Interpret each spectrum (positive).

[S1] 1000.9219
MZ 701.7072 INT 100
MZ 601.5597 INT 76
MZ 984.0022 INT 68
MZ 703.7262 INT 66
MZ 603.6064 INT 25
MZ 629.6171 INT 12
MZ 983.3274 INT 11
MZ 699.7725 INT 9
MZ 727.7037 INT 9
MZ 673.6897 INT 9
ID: Best ion formula, uncertain: C64H122NO6+. Retention time: 73.2 min.

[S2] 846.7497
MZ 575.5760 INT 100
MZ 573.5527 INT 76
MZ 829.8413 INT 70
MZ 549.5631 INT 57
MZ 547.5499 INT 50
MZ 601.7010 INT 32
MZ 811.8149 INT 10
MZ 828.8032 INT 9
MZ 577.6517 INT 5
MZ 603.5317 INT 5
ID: Best ion formula, uncertain: C53H100NO6+. Retention time: 73.4 min.

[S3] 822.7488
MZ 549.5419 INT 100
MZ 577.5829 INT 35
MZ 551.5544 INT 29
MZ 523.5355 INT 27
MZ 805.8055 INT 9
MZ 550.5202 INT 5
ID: The ion is C51H100NO6+. This scan alone may not settle the call. Retention time: 73.5 min.

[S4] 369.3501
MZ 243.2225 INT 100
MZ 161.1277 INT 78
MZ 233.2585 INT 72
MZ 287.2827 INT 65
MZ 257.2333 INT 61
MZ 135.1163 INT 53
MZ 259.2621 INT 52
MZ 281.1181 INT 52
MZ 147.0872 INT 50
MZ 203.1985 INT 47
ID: The ion is C27H45+. This scan alone may not settle the call. Some main peaks are unassigned, so the spectrum may be mixed. Retention time: 73.7 min.

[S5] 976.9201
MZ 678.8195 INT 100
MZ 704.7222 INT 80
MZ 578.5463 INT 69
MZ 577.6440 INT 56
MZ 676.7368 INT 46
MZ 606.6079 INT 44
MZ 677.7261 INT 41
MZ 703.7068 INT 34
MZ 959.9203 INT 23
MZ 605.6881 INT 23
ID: Best ion formula, uncertain: C62H122NO6+. Retention time: 73.7 min.

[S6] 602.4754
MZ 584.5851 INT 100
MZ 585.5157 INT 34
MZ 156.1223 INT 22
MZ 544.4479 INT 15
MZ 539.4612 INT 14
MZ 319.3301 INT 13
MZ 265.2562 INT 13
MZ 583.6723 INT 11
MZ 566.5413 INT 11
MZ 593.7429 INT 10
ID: Best ion formula, uncertain: C37H64NO5+. This scan alone may not settle the call. Retention time: 74.0 min.

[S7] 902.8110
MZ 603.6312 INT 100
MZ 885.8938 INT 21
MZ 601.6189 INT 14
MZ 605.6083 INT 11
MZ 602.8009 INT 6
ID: Best ion formula, uncertain: C57H108NO6+. Confidence 0.57. Retention time: 74.7 min.

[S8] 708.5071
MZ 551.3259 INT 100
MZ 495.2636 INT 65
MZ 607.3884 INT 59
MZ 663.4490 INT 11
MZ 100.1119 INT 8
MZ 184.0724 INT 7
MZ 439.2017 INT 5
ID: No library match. Candidate ion formulas, none certain: C44H71NO4P+ (score 0.12, explains 88%). Losses from the precursor: C2H7N to 663.4490. Small ions: 100.1119 C6H14N+. Retention time: 74.9 min.

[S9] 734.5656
MZ 184.0203 INT 100 [C11H6NS+]
MZ 716.7893 INT 14
MZ 717.8973 INT 7
ID: Best ion formula, uncertain: C51H76NS+. Confidence 0.62. Retention time: 75.2 min.

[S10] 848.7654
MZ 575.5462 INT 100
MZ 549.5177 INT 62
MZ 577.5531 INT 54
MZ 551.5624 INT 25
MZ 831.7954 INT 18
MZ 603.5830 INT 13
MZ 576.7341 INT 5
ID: The ion is C53H102NO6+. This scan alone may not settle the call. Retention time: 75.6 min.

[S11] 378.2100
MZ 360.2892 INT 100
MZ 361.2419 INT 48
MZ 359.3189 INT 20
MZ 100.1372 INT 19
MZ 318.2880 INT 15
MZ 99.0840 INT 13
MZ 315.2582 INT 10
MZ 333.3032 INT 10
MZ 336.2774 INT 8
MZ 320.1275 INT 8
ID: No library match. No confident formula. Retention time: 77.2 min.

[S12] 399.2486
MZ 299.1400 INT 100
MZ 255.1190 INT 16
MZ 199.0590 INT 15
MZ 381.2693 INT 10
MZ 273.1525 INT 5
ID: The ion is C18H40O7P+. This scan alone may not settle the call. Some main peaks are unassigned, so the spectrum may be mixed. Retention time: 77.3 min.

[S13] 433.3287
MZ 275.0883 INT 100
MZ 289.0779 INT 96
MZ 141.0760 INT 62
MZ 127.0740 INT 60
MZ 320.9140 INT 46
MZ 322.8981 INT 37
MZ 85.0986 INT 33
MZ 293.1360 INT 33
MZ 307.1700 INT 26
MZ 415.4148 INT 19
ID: Best ion formula, uncertain: C27H45O4+. Some main peaks are unassigned, so the spectrum may be mixed. Retention time: 77.3 min.

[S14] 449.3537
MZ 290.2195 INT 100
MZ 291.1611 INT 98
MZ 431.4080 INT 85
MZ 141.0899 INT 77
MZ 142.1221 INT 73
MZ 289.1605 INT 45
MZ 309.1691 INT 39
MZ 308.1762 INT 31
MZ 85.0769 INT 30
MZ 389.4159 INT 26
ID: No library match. No confident formula. Small ions: 142.1221 C8H16NO+. Retention time: 77.7 min.

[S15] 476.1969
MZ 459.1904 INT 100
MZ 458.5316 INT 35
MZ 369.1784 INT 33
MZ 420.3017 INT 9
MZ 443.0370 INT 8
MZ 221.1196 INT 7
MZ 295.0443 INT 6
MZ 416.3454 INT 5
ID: Likely siloxane background ion. This scan alone may not settle the call. Confidence 0.88. Retention time: 80.1 min.

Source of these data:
Organism or sample type: Mus musculus
Instrument: LTQ Orbitrap Velos Pro
Run details: material: lung; time: 2 days; method: lipidomics LC-MS/MS positive mode, LTQ Orbitrap Velos Pro
Title: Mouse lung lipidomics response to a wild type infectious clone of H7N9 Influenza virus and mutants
